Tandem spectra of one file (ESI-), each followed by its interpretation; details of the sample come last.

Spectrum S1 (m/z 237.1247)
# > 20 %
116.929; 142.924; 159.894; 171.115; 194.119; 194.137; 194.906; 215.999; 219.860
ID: Composition C12H17N2O3-; not identified further. A better scan would help confirm this. Much of the strong signal is not assigned to this ion. Elutes at 22.4 min. Collision energy 40.

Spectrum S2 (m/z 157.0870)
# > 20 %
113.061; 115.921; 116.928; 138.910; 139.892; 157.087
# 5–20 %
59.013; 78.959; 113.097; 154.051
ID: Composition C8H13O3-; not identified further. The spectrum may be mixed. Elutes at 22.4 min. Collision energy 40.

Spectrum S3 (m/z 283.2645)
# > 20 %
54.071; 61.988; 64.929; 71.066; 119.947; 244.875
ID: Ion formula probably C18H35O2-. Much of the strong signal is not assigned to this ion. Elutes at 22.4 min. Collision energy 40.

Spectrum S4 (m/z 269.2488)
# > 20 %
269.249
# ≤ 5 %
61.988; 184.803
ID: Ion formula probably C17H33O2-. A better scan would help confirm this. Elutes at 22.4 min. Collision energy 40.

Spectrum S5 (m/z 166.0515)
# > 20 %
79.957; 166.054 [C5H12NO3S- precursor]
# ≤ 5 %
68.996; 80.965 [HO3S-]; 136.053; 150.010
ID: Likely formula C5H13NO3S ([M-H]-, ion C5H12NO3S-). Likely class: Organic sulfonic acids and derivatives. Elutes at 22.4 min. Collision energy 40.
Candidates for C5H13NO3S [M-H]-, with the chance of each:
5-aminopentane-1-sulfonic acid, NCCCCCS(=O)(=O)O 5%
2-(propylamino)ethanesulfonic acid, CCCNCCS(=O)(=O)O 5%
2-methyl-1-(methylamino)propane-1-sulfonic acid, CNC(C(C)C)S(=O)(=O)O 4%
3-amino-2-methylbutane-2-sulfonic acid, CC(N)C(C)(C)S(=O)(=O)O 4%
something else 82%

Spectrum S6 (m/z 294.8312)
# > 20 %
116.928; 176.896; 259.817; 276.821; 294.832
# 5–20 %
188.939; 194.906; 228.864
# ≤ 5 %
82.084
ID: Reads as inorganic or metal-containing ion. Elutes at 22.4 min. Collision energy 40.

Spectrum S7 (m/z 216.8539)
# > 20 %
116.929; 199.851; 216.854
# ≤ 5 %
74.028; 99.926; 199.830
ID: Reads as inorganic or metal-containing ion. Elutes at 22.4 min. Collision energy 40.

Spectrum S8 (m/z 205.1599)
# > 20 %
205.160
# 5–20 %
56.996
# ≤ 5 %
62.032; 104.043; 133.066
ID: Ion formula probably C14H21O-. Elutes at 22.4 min. Collision energy 40.

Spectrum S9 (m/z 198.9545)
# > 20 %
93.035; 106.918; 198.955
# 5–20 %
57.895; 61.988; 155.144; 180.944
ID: Neutral losses: H2O to 180.944. Formula: undetermined. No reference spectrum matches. The spectrum may be mixed. Elutes at 22.4 min. Collision energy 40.

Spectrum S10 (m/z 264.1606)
# > 20 %
178.051 [C9H8NO3-]; 264.161 [C15H22NO3- precursor]
# 5–20 %
61.988; 116.929; 153.007
ID: Ion formula probably C15H22NO3-. Elutes at 22.4 min. Collision energy 40.

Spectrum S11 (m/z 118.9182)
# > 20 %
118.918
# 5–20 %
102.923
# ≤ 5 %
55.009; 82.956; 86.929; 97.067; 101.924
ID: Reads as inorganic or metal-containing ion. A better scan would help confirm this. Elutes at 22.4 min. Collision energy 40.

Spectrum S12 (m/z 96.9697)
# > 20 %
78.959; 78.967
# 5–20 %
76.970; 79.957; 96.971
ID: Reads as inorganic or metal-containing ion. Elutes at 22.4 min. Collision energy 40.

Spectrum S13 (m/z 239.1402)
# > 20 %
126.092 [C7H12NO-]; 223.029; 239.141 [C12H19N2O3- precursor]
# 5–20 %
61.988; 85.066 [C5H9O-]; 116.929; 194.907; 195.139
# ≤ 5 %
142.926; 176.897
ID: Ion formula probably C12H19N2O3-. Elutes at 22.4 min. Collision energy 40.

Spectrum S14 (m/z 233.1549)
# > 20 %
233.155 [C15H21O2- precursor]
# ≤ 5 %
56.016; 97.066 [C6H9O-]
ID: Ion formula probably C15H21O2-. A better scan would help confirm this. Elutes at 22.4 min. Collision energy 40.

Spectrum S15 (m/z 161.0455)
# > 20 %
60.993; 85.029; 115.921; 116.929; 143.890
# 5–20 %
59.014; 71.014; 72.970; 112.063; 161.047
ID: Ion formula probably C6H9O5-. The spectrum may be mixed. Elutes at 22.4 min. Collision energy 40.

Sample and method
Acquired on: Thermo Q Exactive HF-X Orbitrap
Run details: run type: pooled QC; method: negative ion data-dependent MS/MS; material: Blood (serum); chromatography: HILIC; SeQuant ZIC- pHILIC (150 x 2.1mm,5um)
Title: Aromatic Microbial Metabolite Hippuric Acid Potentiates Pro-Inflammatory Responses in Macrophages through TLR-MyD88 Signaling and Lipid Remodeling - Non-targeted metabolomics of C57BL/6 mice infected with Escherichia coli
